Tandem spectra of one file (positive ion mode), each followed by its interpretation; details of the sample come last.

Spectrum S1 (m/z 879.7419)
• 67.0550 → 11 C5H7+
• 69.0706 → 8 C5H9+
• 71.0862 → 6 C5H11+
• 81.0705 → 13 C6H9+
• 83.0861 → 7 C6H11+
• 85.1017 → 3 C6H13+
• 93.0703 → 3 C7H9+
• 95.0860 → 14 C7H11+
• 97.1016 → 4 C7H13+
• 109.1013 → 7 C8H13+
• 123.1171 → 4 C9H15+
• 575.5042 → 4
• 577.5152 → 7
• 578.5156 → 5
• 579.5208 → 4
• 580.5274 → 4
• 597.4856 → 6 C37H66NaO4+
• 599.5037 → 4
• 601.5191 → 4
• 604.5287 → 4
• 623.4995 → 5
• 879.7404 → 100 C55H100NaO6+ (precursor)
Assignment: Ion C55H100NaO6+, likely [M+Na]+ of C55H100O6; structure open. Likely class: Glycerolipids. It comes off at 18.6 min.

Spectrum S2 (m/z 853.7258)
• 60.0816 → 23
• 67.0549 → 11 C5H7+
• 69.0705 → 4 C5H9+
• 71.0862 → 10 C5H11+
• 79.0549 → 3 C6H7+
• 81.0705 → 14 C6H9+
• 83.0861 → 9 C6H11+
• 85.1018 → 7 C6H13+
• 94.8600 → 4
• 95.0859 → 15 C7H11+
• 97.1017 → 4 C7H13+
• 109.1014 → 9 C8H13+
• 121.1012 → 3 C9H13+
• 123.1167 → 4 C9H15+
• 239.2370 → 3 C16H31O+
• 551.5031 → 4 C33H68NaO4+
• 575.5045 → 8
• 577.5148 → 4
• 578.5134 → 4
• 579.5245 → 5
• 597.4868 → 8 C37H66NaO4+
• 853.7244 → 100 C53H98NaO6+ (precursor)
Assignment: The ion is C53H98NaO6+. Likely class: Glycerolipids. It comes off at 18.7 min.

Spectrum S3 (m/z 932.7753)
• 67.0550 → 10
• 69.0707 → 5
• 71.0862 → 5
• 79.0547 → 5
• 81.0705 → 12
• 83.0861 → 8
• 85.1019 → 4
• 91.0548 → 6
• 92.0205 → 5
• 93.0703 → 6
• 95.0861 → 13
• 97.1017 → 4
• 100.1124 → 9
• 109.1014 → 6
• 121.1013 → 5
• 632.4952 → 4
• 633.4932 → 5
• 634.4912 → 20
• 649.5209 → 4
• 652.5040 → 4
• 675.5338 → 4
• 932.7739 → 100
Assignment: Best ion formula, uncertain: C59H104NaO6+. The selected precursor is its M+1 isotope peak. It comes off at 18.7 min.

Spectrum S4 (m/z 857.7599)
• 67.0549 → 72 C5H7+
• 69.0706 → 40 C5H9+
• 71.0862 → 45 C5H11+
• 79.0548 → 19 C6H7+
• 81.0705 → 85 C6H9+
• 83.0861 → 43 C6H11+
• 85.1017 → 27 C6H13+
• 93.0704 → 23 C7H9+
• 95.0860 → 100 C7H11+
• 97.1016 → 24 C7H13+
• 107.0858 → 17 C8H11+
• 109.1015 → 50 C8H13+
• 121.1013 → 28 C9H13+
• 123.1169 → 23 C9H15+
• 133.1011 → 14 C10H13+
• 135.1169 → 22 C10H15+
• 313.2736 → 26
• 527.4840 → 20 C36H63O2+
• 575.5035 → 16 C37H67O4+
• 577.5203 → 20 C37H69O4+
• 601.5191 → 88 C39H69O4+
• 857.7587 → 91 C55H101O6+ (precursor)
Assignment: Ion C55H101O6+, likely [M+H]+ of C55H100O6; structure open. It comes off at 18.6 min.

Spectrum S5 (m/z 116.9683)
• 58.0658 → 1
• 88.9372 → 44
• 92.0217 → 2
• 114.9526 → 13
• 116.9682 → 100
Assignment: Reads as inorganic or metal-containing ion. It comes off at 18.7 min.

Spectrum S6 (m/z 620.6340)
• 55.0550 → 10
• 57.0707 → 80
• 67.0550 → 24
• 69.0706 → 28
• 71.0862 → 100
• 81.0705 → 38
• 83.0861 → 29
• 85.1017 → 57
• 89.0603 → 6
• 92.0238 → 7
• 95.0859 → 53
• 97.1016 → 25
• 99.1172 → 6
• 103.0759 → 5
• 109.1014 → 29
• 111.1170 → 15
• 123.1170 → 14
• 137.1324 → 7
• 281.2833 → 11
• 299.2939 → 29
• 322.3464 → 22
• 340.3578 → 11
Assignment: Low-mass fragments fit 137.1324 C10H17+, 123.1170 C9H15+, 111.1170 C8H15+, 109.1014 C8H13+, 103.0759 C5H11O2+, 99.1172 C7H15+, 97.1016 C7H13+, 95.0859 C7H11+, 89.0603 C4H9O2+, 85.1017 C6H13+, 83.0861 C6H11+, 81.0705 C6H9+, 71.0862 C5H11+, 69.0706 C5H9+, 67.0550 C5H7+, 55.0550 C4H7+. It comes off at 18.7 min.

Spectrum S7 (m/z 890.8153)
• 67.0550 → 68 C5H7+
• 69.0706 → 56 C5H9+
• 71.0863 → 24 C5H11+
• 79.0548 → 22 C6H7+
• 81.0705 → 98 C6H9+
• 83.0861 → 54 C6H11+
• 93.0705 → 27 C7H9+
• 95.0860 → 100 C7H11+
• 96.0893 → 20
• 97.1016 → 36 C7H13+
• 109.1014 → 48 C8H13+
• 121.1014 → 31 C9H13+
• 123.1169 → 20 C9H15+
• 135.1171 → 19 C10H15+
• 589.5204 → 47 C38H69O4+
• 590.5215 → 97
• 591.5284 → 66
• 592.5378 → 70
• 601.5164 → 25
• 602.5216 → 61
• 603.5270 → 32
• 604.5374 → 29
Assignment: Ion C56H108NO6+, likely [M+NH4]+ of C56H104O6; structure open. Likely class: Glycerolipids. This scan alone may not settle the call. It comes off at 18.7 min.

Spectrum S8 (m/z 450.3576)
• 57.0707 → 6 C4H9+
• 59.0612 → 33
• 60.0816 → 100
• 71.0862 → 10 C5H11+
• 85.1018 → 5 C6H13+
• 149.0233 → 26 C8H5O3+
• 150.0269 → 4
• 167.0340 → 2
Assignment: Best ion formula, uncertain: C27H48NO4+. This ion alone may not settle the call. It comes off at 18.7 min.

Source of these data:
Organism: Homo sapiens
Mass spectrometer: Q-Exactive MS
Study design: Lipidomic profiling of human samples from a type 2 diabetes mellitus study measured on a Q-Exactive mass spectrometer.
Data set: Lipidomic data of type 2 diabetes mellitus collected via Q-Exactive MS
Tags: metabolomics
Repository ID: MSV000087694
